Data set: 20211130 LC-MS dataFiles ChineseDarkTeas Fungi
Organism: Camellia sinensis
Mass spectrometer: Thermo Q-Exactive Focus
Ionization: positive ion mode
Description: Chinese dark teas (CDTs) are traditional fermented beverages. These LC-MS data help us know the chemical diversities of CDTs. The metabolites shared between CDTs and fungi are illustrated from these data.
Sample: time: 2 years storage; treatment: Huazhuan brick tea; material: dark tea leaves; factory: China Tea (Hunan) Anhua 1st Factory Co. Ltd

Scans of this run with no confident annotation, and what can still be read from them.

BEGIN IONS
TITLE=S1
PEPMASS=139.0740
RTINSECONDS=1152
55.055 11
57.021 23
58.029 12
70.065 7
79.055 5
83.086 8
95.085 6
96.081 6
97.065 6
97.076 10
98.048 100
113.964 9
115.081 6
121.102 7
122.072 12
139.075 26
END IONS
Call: Small ions: 122.072 C6H8N3+, 97.076 C5H9N2+, 97.065 C6H9O+, 95.085 C7H11+, 83.086 C6H11+, 79.055 C6H7+, 70.065 C4H8N+, 55.055 C4H7+. No confident formula. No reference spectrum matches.

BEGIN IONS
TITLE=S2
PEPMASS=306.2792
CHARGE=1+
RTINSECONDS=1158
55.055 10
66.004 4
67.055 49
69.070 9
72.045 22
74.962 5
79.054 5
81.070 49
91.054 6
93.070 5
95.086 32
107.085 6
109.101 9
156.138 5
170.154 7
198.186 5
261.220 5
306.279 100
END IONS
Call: Tentatively the lipid FA 18:3 amide of ethylamine (C20H35NO, [M+H]+).
Annotated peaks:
55.055 C4H7+
67.055 C5H7+
69.070 C5H9+
72.045 C3H6NO+
79.054 C6H7+
81.070 C6H9+
91.054 C7H7+
93.070 C7H9+
95.086 C7H11+
107.085 C8H11+
109.101 C8H13+
156.138 C9H18NO+
170.154 C10H20NO+
198.186 C12H24NO+
306.279 C20H36NO+ precursor

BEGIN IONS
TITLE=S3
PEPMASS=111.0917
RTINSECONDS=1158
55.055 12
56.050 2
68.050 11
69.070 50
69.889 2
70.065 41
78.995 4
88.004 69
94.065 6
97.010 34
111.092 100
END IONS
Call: Tentative composition C6H11N2+.
Annotated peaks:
55.055 C4H7+ (C2H4N2 lost)
68.050 C4H6N+ (C2H5N lost)
69.070 C5H9+ (CH2N2 lost)
70.065 C4H8N+ (C2H3N lost)
94.065 C6H8N+ (NH3 lost)
111.092 C6H11N2+ precursor

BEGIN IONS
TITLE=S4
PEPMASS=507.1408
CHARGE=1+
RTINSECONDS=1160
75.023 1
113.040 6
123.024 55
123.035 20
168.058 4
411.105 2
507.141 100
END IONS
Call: Ion C32H21F2O4+, likely [M+H]+ of C32H20F2O4; structure open. Class: Benzene and substituted derivatives.
Annotated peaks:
123.024 C7H4FO+
507.141 C32H21F2O4+ precursor
Possible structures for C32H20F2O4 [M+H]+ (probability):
O=C(c1ccc(F)cc1)c1ccc(Oc2ccc(Oc3ccc(C(=O)c4ccc(F)cc4)cc3)cc2)cc1, p=17%
O=C(c1ccc(F)cc1)c1ccc(Oc2cccc(Oc3ccc(C(=O)c4ccc(F)cc4)cc3)c2)cc1 (in silico), p=10%
other, p=73%

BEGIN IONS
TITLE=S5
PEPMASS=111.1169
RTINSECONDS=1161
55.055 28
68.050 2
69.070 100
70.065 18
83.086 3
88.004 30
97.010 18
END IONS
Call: Mass differences fit C3H6 to 69.070, C4H8 to 55.055. Small ions: 69.070 C5H9+, 55.055 C4H7+. No confident formula. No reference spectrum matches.

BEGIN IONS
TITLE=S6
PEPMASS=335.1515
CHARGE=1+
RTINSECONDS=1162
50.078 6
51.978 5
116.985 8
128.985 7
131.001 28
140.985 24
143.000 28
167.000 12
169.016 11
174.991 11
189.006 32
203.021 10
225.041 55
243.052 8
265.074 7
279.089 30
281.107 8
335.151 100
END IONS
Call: Probably not a sample metabolite as such: nickel adduct ion, NiC18H29O2+.

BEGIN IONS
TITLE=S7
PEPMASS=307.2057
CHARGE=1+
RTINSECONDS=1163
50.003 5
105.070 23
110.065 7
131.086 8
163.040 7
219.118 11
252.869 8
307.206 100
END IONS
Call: The ion is C22H27O+. This scan alone may not settle the call.
Annotated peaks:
105.070 C8H9+
131.086 C10H11+
219.118 C17H15+ (C5H12O lost)
307.206 C22H27O+ precursor

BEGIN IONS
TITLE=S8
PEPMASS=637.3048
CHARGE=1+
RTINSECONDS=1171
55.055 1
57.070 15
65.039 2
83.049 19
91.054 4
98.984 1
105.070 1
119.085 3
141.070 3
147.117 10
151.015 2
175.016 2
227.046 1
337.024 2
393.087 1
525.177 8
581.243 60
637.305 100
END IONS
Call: Tentative composition C33H51O8P2+. Another ion of the same compound would help confirm this.
Annotated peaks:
57.070 C4H9+
83.049 C5H7O+
91.054 C7H7+
119.085 C9H11+
141.070 C11H9+
147.117 C11H15+
581.243 C29H43O8P2+ (C4H8 lost)
637.305 C33H51O8P2+ precursor

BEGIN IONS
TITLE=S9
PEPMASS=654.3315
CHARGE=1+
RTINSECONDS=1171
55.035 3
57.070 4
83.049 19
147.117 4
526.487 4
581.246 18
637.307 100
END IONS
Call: [M+NH4]+ of C33H50O8P2; best candidate, uncertain: CC(C)(C)c1ccc(OP2(=O)OCC3(CO2)COP(=O)(Oc2ccc(C(C)(C)C)cc2C(C)(C)C)OC3)c(C(C)(C)C)c1. This scan alone may not settle the call.
Annotated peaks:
57.070 C4H9+
83.049 C5H7O+
637.307 C33H51O8P2+ (NH3 lost)
Possible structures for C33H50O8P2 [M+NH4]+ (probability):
CC(C)(C)c1ccc(OP2(=O)OCC3(CO2)COP(=O)(Oc2ccc(C(C)(C)C)cc2C(C)(C)C)OC3)c(C(C)(C)C)c1, p=57%
other, p=43%

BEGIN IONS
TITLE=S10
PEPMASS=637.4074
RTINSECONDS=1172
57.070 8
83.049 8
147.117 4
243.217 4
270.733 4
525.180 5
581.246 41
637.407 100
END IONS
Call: Small ions: 147.117 C11H15+, 83.049 C5H7O+, 57.070 C4H9+. No confident formula. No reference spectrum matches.

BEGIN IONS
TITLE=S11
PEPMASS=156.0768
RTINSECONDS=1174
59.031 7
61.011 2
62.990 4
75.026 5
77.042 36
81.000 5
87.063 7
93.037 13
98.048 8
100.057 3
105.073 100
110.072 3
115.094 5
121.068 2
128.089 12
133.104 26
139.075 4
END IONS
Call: Tentative composition C6H10N3O2+. This scan alone may not settle the call. Some main peaks are unassigned, so the spectrum may be mixed.

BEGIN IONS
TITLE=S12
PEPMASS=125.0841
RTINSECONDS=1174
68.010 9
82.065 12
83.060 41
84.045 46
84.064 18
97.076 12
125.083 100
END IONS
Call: Small ions: 97.076 C5H9N2+, 84.045 C4H6NO+, 83.060 C4H7N2+, 82.065 C5H8N+. Possible markers: 84.045 (glutamate or glutamine fragment). No confident formula. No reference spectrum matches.

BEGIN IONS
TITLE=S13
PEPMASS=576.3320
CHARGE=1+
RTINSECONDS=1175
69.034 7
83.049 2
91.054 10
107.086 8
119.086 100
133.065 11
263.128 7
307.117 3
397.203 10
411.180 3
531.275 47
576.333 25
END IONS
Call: Ion C35H46NO6+, likely [M+H]+ of C35H45NO6; structure open. This scan alone may not settle the call.
Annotated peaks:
69.034 C4H5O+
91.054 C7H7+
107.086 C8H11+
119.086 C9H11+
133.065 C9H9O+
263.128 C15H19O4+
397.203 C27H27NO2+•
531.275 C33H39O6+ (C2H7N lost)
576.333 C35H46NO6+ precursor
Possible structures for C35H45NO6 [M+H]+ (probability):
Cc1ccc(C)c(COC2CN(OC(=O)OC(C)(C)C)CCC2c2ccc(OCCCOCc3ccccc3)cc2)c1, p=19%
CCc1ccc(COC2CN(C(=O)OC(C)(C)C)CC(O)C2c2ccc(OCCCOCc3ccccc3)cc2)cc1, p=7%
CCc1ccc(COC2CN(OC(=O)OC(C)(C)C)CCC2c2ccc(OCCCOCc3ccccc3)cc2)cc1, p=4%
other, p=70%

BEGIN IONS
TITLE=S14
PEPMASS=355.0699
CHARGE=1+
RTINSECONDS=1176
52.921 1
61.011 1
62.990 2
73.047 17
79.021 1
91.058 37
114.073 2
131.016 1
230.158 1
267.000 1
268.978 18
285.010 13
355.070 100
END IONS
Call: Likely siloxane background ion.

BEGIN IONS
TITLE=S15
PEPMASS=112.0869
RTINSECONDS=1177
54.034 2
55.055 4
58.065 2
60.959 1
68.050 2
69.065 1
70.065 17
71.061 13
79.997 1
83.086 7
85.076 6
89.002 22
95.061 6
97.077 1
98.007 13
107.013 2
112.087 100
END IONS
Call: The ion is C5H10N3+. Class: Azoles.
Annotated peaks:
54.034 C3H4N+ (C2H6N2 lost)
55.055 C4H7+ (CH3N3 lost)
58.065 C3H8N+ (C2H2N2 lost)
68.050 C4H6N+ (CH4N2 lost)
70.065 C4H8N+ (CH2N2 lost)
71.061 C3H7N2+ (C2H3N lost)
85.076 C4H9N2+ (HCN lost)
95.061 C5H7N2+ (NH3 lost)
112.087 C5H10N3+ precursor

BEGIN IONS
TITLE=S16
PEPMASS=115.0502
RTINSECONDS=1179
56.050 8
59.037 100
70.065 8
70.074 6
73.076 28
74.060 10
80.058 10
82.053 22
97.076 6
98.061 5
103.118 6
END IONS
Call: Tentative composition C4H7N2O2+.
Annotated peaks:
56.050 C3H6N+ (CHNO2 lost)

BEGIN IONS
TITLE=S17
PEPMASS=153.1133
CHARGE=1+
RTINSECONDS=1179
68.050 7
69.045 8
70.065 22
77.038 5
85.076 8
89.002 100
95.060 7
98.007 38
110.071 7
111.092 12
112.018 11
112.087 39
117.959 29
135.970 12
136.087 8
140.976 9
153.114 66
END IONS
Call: The ion is C7H13N4+. Some main peaks are unassigned, so the spectrum may be mixed.

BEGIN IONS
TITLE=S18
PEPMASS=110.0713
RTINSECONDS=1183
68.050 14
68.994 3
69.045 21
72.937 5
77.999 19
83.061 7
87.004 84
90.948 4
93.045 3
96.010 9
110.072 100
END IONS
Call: Ion C5H8N3+, likely [M+H]+ of C5H7N3; structure open.

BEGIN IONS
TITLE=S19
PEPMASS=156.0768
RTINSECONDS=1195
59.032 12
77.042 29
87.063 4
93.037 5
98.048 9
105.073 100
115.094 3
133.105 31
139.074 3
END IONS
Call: Tentative composition C6H10N3O2+. Some main peaks are unassigned, so the spectrum may be mixed.

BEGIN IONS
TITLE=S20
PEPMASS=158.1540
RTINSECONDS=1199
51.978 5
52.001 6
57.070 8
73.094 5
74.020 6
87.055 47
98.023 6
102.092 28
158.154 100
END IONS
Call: Ion C9H20NO+, likely [M+H]+ of C9H19NO; structure open.

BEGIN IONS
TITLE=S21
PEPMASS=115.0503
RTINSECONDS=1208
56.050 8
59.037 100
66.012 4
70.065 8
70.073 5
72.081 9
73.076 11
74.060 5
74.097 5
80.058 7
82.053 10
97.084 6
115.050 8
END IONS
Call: Tentative composition C4H7N2O2+.
Annotated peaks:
56.050 C3H6N+ (CHNO2 lost)
115.050 C4H7N2O2+ precursor

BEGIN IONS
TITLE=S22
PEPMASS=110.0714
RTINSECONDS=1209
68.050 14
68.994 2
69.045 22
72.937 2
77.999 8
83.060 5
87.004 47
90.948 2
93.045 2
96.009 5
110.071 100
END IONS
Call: Tentative composition C5H8N3+.

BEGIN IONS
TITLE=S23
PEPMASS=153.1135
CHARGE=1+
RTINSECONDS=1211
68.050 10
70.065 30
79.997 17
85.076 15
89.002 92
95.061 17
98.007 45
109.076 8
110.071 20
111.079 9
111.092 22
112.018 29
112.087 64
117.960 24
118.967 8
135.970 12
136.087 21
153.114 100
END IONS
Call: The ion is C7H13N4+.

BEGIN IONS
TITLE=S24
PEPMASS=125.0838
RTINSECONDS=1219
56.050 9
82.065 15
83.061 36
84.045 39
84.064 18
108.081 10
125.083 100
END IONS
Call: Small ions: 84.045 C4H6NO+, 83.061 C4H7N2+, 82.065 C5H8N+, 56.050 C3H6N+. Possible markers: 84.045 (glutamate or glutamine fragment). No confident formula. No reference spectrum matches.

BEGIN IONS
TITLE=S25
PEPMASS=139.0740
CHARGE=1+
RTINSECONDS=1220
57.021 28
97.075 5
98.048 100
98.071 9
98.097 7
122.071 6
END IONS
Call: Small ions: 122.071 C6H8N3+, 98.071 C4H8N3+. No confident formula. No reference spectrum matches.
